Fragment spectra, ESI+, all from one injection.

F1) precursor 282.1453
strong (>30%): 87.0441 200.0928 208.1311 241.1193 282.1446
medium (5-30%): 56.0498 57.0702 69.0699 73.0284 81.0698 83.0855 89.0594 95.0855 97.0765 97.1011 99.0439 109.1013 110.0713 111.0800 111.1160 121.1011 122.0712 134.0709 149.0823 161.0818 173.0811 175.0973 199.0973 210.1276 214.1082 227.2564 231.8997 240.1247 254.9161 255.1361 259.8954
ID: Ion formula probably C13H20N3O4+. The call may need more than this one scan. (p = 0.67). Elutes at 714 s.
Peak formulas, by exact mass: m/z 282.1446 precursor; m/z 214.1082 C10H16NO4+ loss of C3H4N2; m/z 199.0973 C10H15O4+ loss of C3H5N3; m/z 175.0973 C8H15O4+ loss of C5H5N3; m/z 173.0811 C8H13O4+ loss of C5H7N3; m/z 134.0709 C7H8N3+ loss of C6H12O4; m/z 122.0712 C6H8N3+ loss of C7H12O4; m/z 121.1011 C9H13+ loss of C4H7N3O4; m/z 111.1160 C8H15+ loss of C5H5N3O4; m/z 111.0800 C7H11O+ loss of C6H9N3O3; m/z 110.0713 C5H8N3+ loss of C8H12O4; m/z 109.1013 C8H13+ loss of C5H7N3O4; m/z 99.0439 C5H7O2+ loss of C8H13N3O2; m/z 97.1011 C7H13+ loss of C6H7N3O4; m/z 97.0765 C5H9N2+ loss of C8H11NO4; m/z 95.0855 C7H11+ loss of C6H9N3O4; m/z 89.0594 C4H9O2+ loss of C9H11N3O2; m/z 87.0441 C4H7O2+ loss of C9H13N3O2; m/z 83.0855 C6H11+ loss of C7H9N3O4; m/z 81.0698 C6H9+; m/z 73.0284 C3H5O2+; m/z 69.0699 C5H9+; m/z 57.0702 C4H9+; m/z 56.0498 C3H6N+

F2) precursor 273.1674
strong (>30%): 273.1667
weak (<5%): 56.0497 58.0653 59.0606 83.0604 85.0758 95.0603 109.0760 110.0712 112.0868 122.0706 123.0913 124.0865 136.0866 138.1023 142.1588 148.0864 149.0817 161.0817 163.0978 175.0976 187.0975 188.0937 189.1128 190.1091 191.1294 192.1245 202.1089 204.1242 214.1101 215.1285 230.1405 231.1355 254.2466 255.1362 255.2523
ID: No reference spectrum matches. Formula: undetermined. Low-mass fragments fit 163.0978 C8H11N4+, 149.0817 C7H9N4+, 148.0864 C8H10N3+, 142.1588 C9H20N+, 138.1023 C7H12N3+, 136.0866 C7H10N3+, 124.0865 C6H10N3+, 123.0913 C7H11N2+, 122.0706 C6H8N3+, 112.0868 C5H10N3+, 110.0712 C5H8N3+, 109.0760 C6H9N2+, 95.0603 C5H7N2+, 85.0758 C4H9N2+, 83.0604 C4H7N2+, 59.0606 C2H7N2+, 58.0653 C3H8N+, 56.0497 C3H6N+. Commonly read as 110.0712 (histidine immonium), though other structures fit. Elutes at 715 s.

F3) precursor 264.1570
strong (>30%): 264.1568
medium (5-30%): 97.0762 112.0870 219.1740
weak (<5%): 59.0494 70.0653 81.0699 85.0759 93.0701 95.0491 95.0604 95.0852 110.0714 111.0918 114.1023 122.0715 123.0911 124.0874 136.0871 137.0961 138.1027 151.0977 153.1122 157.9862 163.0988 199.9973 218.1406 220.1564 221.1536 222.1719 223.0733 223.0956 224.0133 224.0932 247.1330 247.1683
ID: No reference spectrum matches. Formula: undetermined. Low-mass fragments fit 151.0977 C7H11N4+, 137.0961 C9H13O+, 114.1023 C5H12N3+, 112.0870 C5H10N3+, 111.0918 C6H11N2+, 97.0762 C5H9N2+, 95.0852 C7H11+, 95.0491 C6H7O+, 93.0701 C7H9+, 85.0759 C4H9N2+, 81.0699 C6H9+, 70.0653 C4H8N+, 59.0494 C3H7O+. Commonly read as 70.0653 (proline immonium), though other structures fit. Elutes at 715 s.

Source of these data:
Source given for the study: built environment
MS platform: Q Exactive
Study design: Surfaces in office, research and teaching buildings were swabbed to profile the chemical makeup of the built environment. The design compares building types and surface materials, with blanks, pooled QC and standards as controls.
Surface location: elevator_DoorClose
Material: metal surface swab
Extract: 50% ethanol
Setting: teaching building
Method: C18 positive ESI Q Exactive Plus
Data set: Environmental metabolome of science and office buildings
Keywords: built environment
